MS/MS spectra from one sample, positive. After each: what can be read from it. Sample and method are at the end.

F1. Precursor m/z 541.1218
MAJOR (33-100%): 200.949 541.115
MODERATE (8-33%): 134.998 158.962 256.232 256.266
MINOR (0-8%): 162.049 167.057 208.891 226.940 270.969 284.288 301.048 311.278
Likely siloxane background ion. A better scan would help confirm this. Estimated probability 0.92. RT = 561 s

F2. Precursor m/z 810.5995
MAJOR (33-100%): 184.072 [C5H15NO4P+]
MODERATE (8-33%): 146.979 158.962 200.952 216.919 226.951 336.925 627.543 751.524 [C43H76O8P+ loss of C3H9N]
MINOR (0-8%): 184.023 [C7H6NO5+] 606.547 [C38H72NO4+] 626.583 628.509 810.605 [precursor]
Ion C46H85NO8P+, likely [M+H]+ of C46H84NO8P; structure open. Class: Glycerophospholipids. Estimated probability 0.76. RT = 559 s

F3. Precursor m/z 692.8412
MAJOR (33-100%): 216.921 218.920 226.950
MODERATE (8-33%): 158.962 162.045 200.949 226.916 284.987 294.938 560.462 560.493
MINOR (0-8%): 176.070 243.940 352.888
Likely inorganic or metal-containing ion. Estimated probability 0.80. RT = 564 s

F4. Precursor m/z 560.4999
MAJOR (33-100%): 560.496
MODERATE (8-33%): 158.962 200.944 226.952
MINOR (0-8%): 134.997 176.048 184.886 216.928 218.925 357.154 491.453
Likely inorganic or metal-containing ion. Estimated probability 0.80. RT = 564 s

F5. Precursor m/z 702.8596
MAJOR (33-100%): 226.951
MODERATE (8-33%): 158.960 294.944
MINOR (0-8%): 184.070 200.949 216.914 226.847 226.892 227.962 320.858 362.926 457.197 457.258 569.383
Probably not a sample metabolite as such: salt cluster ion, C10O10F15Na6+. Estimated probability 0.64. RT = 565 s

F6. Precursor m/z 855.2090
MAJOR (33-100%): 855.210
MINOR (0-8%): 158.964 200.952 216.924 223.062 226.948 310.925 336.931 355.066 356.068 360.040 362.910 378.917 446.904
Tentative composition C42H40NaO18+. A better scan would help confirm this. RT = 560 s

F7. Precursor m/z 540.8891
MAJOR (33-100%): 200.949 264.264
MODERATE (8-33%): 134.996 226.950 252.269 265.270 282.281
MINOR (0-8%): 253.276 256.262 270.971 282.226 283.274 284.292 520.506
Likely inorganic or metal-containing ion. A better scan would help confirm this. Estimated probability 0.77. RT = 564 s

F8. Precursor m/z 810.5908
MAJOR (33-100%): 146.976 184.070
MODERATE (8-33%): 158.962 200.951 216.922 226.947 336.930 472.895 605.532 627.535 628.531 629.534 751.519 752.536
Ion formula C46H85NO8P+; adduct and structure open. A better scan would help confirm this. RT = 553 s

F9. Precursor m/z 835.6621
MAJOR (33-100%): 146.979 226.948 652.600 653.601 776.594 [C44H84NNaO6P+ loss of C3H9N] 835.665 [precursor]
MODERATE (8-33%): 158.960 200.944 294.945 362.932 654.619 777.524 777.607 [C45H87NaO6P+ loss of C2H6N2] 778.598
Tentative composition C47H93N2NaO6P+. Estimated probability 0.63. RT = 550 s

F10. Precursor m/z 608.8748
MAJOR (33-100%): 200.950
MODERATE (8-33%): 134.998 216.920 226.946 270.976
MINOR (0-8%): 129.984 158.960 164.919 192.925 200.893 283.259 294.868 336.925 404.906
Likely inorganic or metal-containing ion. Estimated probability 0.80. RT = 567 s

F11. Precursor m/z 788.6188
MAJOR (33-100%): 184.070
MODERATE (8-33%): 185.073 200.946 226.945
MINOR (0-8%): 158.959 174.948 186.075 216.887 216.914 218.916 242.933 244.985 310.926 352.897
Ion formula C44H87NO8P+; adduct and structure open. A better scan would help confirm this. RT = 574 s

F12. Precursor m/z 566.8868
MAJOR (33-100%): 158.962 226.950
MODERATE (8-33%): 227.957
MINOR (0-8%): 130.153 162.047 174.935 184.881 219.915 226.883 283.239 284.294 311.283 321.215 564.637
Probably not a sample metabolite as such: salt cluster ion, C8O8F12Na5+. Estimated probability 0.86. RT = 557 s

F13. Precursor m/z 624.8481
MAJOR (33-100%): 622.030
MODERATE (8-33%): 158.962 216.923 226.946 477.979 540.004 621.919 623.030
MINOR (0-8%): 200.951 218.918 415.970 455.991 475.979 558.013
Likely inorganic or metal-containing ion. A better scan would help confirm this. Estimated probability 0.78. RT = 558 s

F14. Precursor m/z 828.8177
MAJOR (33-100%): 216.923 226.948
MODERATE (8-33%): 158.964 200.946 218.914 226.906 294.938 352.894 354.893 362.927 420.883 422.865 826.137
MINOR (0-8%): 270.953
Probably not a sample metabolite as such: salt cluster ion, C11H11O22ClNa13+. Estimated probability 0.58. RT = 576 s

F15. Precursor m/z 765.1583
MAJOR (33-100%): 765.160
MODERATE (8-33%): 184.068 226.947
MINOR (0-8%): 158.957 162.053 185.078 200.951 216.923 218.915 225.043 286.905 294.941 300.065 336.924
Likely siloxane background ion. A better scan would help confirm this. Estimated probability 0.93. RT = 575 s

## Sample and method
Source given for the study: animalia
Instrument: maXis
Preparation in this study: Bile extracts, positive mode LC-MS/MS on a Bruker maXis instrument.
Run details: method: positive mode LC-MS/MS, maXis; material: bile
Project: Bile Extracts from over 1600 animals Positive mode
Tags: Bile Acids, Animals, Bile Salts
